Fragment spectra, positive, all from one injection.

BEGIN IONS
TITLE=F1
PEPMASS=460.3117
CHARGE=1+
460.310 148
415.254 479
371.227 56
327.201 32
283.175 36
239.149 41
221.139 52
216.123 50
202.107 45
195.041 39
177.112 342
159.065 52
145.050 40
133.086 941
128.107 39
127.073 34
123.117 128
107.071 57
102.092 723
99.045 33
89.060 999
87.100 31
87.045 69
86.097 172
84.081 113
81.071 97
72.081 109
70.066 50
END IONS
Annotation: Ion formula probably C20H46NO10+. Class: Organooxygen compounds. Confidence 0.76. Eluted at 493 s.
Peak assignments: 460.310 C20H46NO10+ (precursor); 415.254 C18H39O10+ (loss of C2H7N); 371.227 C16H35O9+ (loss of C4H11NO); 239.149 C10H23O6+; 221.139 C10H21O5+; 216.123 C10H18NO4+; 202.107 C9H16NO4+; 177.112 C8H17O4+; 159.065 C7H11O4+; 145.050 C6H9O4+; 133.086 C6H13O3+; 123.117 C9H15+; 107.071 C4H11O3+; 89.060 C4H9O2+; 87.045 C4H7O2+; 81.071 C6H9+

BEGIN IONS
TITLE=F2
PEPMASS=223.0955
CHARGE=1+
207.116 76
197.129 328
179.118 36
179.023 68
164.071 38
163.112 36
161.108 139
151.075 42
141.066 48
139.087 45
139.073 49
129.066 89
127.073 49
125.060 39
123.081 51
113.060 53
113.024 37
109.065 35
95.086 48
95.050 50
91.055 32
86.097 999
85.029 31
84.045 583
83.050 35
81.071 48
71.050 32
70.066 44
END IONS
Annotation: Low-mass fragments fit 129.066 C5H9N2O2+, 123.081 C8H11O+, 113.060 C6H9O2+, 86.097 C5H12N+, 84.045 C4H6NO+. No confident formula. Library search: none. Eluted at 493 s.

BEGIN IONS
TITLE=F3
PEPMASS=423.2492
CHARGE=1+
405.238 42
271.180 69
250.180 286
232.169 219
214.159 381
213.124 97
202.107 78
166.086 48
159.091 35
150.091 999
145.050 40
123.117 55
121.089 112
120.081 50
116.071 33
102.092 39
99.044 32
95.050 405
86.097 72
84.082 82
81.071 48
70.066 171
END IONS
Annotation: Ion formula probably C22H35N2O6+. A better scan would help confirm this. Confidence 0.82. Eluted at 494 s.
Peak assignments: 250.180 C15H24NO2+; 232.169 C15H22NO+; 214.159 C15H20N+; 213.124 C10H17N2O3+; 202.107 C9H16NO4+; 166.086 C9H12NO2+; 150.091 C9H12NO+; 123.117 C9H15+; 121.089 C8H11N+•; 120.081 C8H10N+; 95.050 C6H7O+; 86.097 C5H12N+; 84.082 C5H10N+; 81.071 C6H9+; 70.066 C4H8N+

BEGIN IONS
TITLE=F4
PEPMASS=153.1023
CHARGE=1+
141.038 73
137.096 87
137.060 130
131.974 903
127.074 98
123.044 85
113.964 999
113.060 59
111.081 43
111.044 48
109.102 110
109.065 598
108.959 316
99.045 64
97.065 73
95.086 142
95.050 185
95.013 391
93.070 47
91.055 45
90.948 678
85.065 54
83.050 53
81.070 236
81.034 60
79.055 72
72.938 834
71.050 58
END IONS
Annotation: Ion formula probably C8H13N2O+. The call may need more than this one scan. Much of the strong signal is not assigned to this ion. Eluted at 494 s.

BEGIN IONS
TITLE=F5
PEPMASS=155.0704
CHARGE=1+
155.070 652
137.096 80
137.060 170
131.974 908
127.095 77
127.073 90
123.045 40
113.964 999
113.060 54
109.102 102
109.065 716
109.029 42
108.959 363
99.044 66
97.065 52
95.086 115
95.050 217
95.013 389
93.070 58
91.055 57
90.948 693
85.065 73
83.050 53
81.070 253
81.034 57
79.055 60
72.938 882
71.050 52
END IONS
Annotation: Ion formula C8H11O3+; adduct and structure open. Much of the strong signal is not assigned to this ion. Eluted at 495 s.

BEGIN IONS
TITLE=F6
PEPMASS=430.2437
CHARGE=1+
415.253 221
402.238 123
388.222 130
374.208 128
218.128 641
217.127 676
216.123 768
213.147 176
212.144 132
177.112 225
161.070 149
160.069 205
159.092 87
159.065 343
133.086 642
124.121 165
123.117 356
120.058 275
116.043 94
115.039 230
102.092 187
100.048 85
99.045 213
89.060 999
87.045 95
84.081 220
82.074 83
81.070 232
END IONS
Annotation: Ion formula probably C21H36NO8+. A better scan would help confirm this. Confidence 0.81. Eluted at 496 s.
Peak assignments: 216.123 C10H18NO4+; 212.144 C15H18N+; 177.112 C8H17O4+; 159.065 C7H11O4+; 133.086 C6H13O3+; 123.117 C9H15+; 120.058 C8H8O+•; 115.039 C5H7O3+; 102.092 C5H12NO+; 99.045 C5H7O2+; 89.060 C4H9O2+; 87.045 C4H7O2+; 84.081 C5H10N+; 81.070 C6H9+

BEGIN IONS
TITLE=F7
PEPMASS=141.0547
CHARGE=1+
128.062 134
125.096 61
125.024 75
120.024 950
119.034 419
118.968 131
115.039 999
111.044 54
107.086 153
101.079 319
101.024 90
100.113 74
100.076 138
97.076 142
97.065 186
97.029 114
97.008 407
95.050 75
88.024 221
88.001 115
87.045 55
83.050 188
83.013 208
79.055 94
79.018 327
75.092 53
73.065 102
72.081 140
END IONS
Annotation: Ion formula C7H9O3+; adduct and structure open. Much of the strong signal is not assigned to this ion. Eluted at 496 s.

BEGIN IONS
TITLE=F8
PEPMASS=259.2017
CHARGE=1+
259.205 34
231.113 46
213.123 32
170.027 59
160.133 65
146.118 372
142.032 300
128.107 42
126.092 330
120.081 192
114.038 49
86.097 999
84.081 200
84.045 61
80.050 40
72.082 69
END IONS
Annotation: Ion C13H27N2O3+, likely [M+H]+ of C13H26N2O3; structure open. Class: Carboxylic acids and derivatives. A better scan would help confirm this. Confidence 0.92. Eluted at 497 s.
Peak assignments: 259.205 C13H27N2O3+ (precursor); 160.133 C8H18NO2+ (loss of C5H9NO); 146.118 C7H16NO2+; 128.107 C7H14NO+; 126.092 C7H12NO+; 120.081 C8H10N+; 86.097 C5H12N+; 84.081 C5H10N+; 84.045 C4H6NO+; 80.050 C5H6N+; 72.082 C4H10N+
Ranked candidates for C13H26N2O3 [M+H]+: CCOC(=O)C(NC(=O)C(N)C(C)C)C(C)CC (in silico) 12%; something else 88%

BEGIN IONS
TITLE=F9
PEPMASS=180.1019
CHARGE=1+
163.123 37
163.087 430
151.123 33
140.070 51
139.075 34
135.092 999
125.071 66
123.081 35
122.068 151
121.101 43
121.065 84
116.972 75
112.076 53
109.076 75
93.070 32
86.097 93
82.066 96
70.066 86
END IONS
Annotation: Ion formula probably C10H14NO2+. Much of the strong signal is not assigned to this ion. Eluted at 501 s.

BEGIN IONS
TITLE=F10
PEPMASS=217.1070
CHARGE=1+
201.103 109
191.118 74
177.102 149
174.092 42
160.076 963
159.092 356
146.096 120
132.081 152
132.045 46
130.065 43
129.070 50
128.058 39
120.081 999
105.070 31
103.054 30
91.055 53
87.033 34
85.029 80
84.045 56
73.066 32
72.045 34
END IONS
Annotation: Low-mass fragments fit 160.076 C10H10NO+, 159.092 C10H11N2+, 146.096 C10H12N+, 132.081 C9H10N+, 120.081 C8H10N+, 91.055 C7H7+, 85.029 C4H5O2+, 84.045 C4H6NO+. No confident formula. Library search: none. Eluted at 503 s.

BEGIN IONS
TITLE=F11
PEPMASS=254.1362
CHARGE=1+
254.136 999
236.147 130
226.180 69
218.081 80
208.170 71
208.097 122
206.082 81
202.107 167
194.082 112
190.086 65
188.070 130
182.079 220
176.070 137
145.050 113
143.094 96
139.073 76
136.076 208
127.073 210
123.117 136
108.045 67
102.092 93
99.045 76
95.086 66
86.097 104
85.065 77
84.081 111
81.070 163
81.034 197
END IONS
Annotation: Ion C11H21NNaO4+, likely [M+Na]+ of C11H21NO4; structure open. A better scan would help confirm this. Confidence 0.79. Eluted at 503 s.
Peak assignments: 254.136 C11H21NNaO4+ (precursor); 202.107 C9H16NO4+ (loss of C2H5Na); 182.079 C7H13NNaO3+ (loss of C4H8O); 145.050 C6H9O4+; 139.073 C6H12NaO2+; 136.076 C8H10NO+; 127.073 C5H12NaO2+; 123.117 C9H15+; 108.045 C6H6NO+; 102.092 C5H12NO+; 99.045 C5H7O2+; 95.086 C7H11+; 86.097 C5H12N+; 85.065 C5H9O+; 84.081 C5H10N+; 81.070 C6H9+; 81.034 C5H5O+

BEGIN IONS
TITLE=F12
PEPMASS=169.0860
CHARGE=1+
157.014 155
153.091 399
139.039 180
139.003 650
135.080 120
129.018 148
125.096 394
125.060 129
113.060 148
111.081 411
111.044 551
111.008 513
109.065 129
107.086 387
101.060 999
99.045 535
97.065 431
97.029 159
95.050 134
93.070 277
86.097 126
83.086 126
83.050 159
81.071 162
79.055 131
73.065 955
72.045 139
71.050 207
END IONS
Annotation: Mass differences fit CO2 to 125.096, C2H4O2 to 109.065, C3H2O3 to 83.086. Low-mass fragments fit 139.039 C7H7O3+, 135.080 C9H11O+, 125.096 C8H13O+, 125.060 C7H9O2+, 113.060 C6H9O2+, 111.081 C7H11O+, 111.044 C6H7O2+, 111.008 C5H3O3+, 109.065 C7H9O+, 107.086 C8H11+, 101.060 C5H9O2+, 99.045 C5H7O2+, 97.065 C6H9O+, 97.029 C5H5O2+, 95.050 C6H7O+, 93.070 C7H9+, 83.086 C6H11+, 83.050 C5H7O+, 81.071 C6H9+, 79.055 C6H7+, 73.065 C4H9O+, 71.050 C4H7O+. No confident formula. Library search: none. Eluted at 504 s.

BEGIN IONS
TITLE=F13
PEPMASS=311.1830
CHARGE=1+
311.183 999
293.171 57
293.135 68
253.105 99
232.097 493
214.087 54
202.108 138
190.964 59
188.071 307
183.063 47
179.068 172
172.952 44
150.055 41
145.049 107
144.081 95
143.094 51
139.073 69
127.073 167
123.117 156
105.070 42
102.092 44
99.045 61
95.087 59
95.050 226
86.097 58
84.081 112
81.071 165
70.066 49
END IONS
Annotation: Low-mass fragments fit 144.081 C10H10N+, 123.117 C9H15+, 105.070 C8H9+, 95.050 C6H7O+, 84.081 C5H10N+, 81.071 C6H9+, 70.066 C4H8N+. No confident formula. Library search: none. Eluted at 504 s.

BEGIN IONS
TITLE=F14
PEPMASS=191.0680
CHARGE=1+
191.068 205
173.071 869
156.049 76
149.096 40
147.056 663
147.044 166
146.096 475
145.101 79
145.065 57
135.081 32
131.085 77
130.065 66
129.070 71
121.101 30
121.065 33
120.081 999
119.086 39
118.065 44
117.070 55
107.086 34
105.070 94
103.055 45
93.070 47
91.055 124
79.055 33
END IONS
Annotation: Low-mass fragments fit 105.070 C8H9+, 91.055 C7H7+. No confident formula. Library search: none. Eluted at 505 s.

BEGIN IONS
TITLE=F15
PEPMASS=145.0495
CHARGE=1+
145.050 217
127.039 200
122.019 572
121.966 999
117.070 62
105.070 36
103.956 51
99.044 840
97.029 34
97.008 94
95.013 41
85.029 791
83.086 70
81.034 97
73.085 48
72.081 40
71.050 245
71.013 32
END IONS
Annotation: Ion formula C6H9O4+; adduct and structure open. Confidence 1.00. Eluted at 508 s.
Peak assignments: 145.050 C6H9O4+ (precursor); 127.039 C6H7O3+ (loss of H2O); 99.044 C5H7O2+ (loss of CH2O2); 95.013 C5H3O2+ (loss of CH6O2); 85.029 C4H5O2+ (loss of C2H4O2); 81.034 C5H5O+ (loss of CH2O2 + H2O); 71.050 C4H7O+ (loss of C2H2O3)

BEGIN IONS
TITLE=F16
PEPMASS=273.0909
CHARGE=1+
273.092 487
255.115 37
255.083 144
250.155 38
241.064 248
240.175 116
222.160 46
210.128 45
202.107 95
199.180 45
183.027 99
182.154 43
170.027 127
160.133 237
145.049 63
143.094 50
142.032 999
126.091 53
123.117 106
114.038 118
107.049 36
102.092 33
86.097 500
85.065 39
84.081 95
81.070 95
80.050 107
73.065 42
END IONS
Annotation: Mass differences fit CH4O to 241.064. Formula candidates: C11H17N2O4S+, score 0.54. Top candidate: [M+H]+ of C11H16N2O4S. Assuming C11H17N2O4S+: fragments: 241.064 C10H13N2O3S+, 202.107 C9H16NO4+, 170.027 C7H8NO2S+, 145.049 C6H9O4+, 142.032 C6H8NOS+, 126.091 C7H12NO+, 123.117 C9H15+, 114.038 C5H8NS+, 86.097 C5H12N+, 84.081 C5H10N+, 81.070 C6H9+, 80.050 C5H6N+, 73.065 C4H9O+. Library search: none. Eluted at 511 s.

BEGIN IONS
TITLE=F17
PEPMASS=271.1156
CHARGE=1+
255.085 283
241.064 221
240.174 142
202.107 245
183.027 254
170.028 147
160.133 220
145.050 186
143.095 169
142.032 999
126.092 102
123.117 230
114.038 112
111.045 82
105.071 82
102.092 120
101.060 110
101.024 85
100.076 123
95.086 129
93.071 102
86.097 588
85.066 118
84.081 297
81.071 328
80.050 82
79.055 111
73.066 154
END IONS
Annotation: Low-mass fragments fit 126.092 C7H12NO+, 105.071 C8H9+, 102.092 C5H12NO+, 101.060 C5H9O2+, 100.076 C5H10NO+, 95.086 C7H11+, 93.071 C7H9+, 86.097 C5H12N+, 84.081 C5H10N+, 81.071 C6H9+, 73.066 C4H9O+. No confident formula. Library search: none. Eluted at 512 s.

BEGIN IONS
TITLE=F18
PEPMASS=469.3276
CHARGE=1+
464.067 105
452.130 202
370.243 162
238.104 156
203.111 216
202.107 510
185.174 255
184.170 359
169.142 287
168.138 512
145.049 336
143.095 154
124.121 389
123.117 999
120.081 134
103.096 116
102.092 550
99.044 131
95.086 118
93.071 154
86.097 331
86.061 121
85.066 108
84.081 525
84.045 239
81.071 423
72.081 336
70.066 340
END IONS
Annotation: Low-mass fragments fit 168.138 C10H18NO+, 123.117 C9H15+, 120.081 C8H10N+, 102.092 C5H12NO+, 99.044 C5H7O2+, 95.086 C7H11+, 93.071 C7H9+, 86.097 C5H12N+, 84.081 C5H10N+, 81.071 C6H9+, 72.081 C4H10N+. Formula candidates: C25H45N2O6+, score 0.11. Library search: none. Eluted at 513 s.

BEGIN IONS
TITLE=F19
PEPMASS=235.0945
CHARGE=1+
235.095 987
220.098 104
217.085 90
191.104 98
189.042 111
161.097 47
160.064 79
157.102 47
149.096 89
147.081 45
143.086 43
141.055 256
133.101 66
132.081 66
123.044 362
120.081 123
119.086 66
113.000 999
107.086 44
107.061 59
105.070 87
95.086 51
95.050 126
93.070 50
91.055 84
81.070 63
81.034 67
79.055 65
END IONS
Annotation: Low-mass fragments fit 149.096 C10H13O+, 141.055 C7H9O3+, 133.101 C10H13+, 132.081 C9H10N+, 123.044 C7H7O2+, 119.086 C9H11+, 107.061 C6H7N2+, 105.070 C8H9+, 95.086 C7H11+, 95.050 C6H7O+, 93.070 C7H9+, 91.055 C7H7+, 81.070 C6H9+, 81.034 C5H5O+, 79.055 C6H7+. No confident formula. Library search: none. Eluted at 513 s.

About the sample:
Study organism: Streptomyces
Instrument: Q Exactive
Extract: methanol
Study: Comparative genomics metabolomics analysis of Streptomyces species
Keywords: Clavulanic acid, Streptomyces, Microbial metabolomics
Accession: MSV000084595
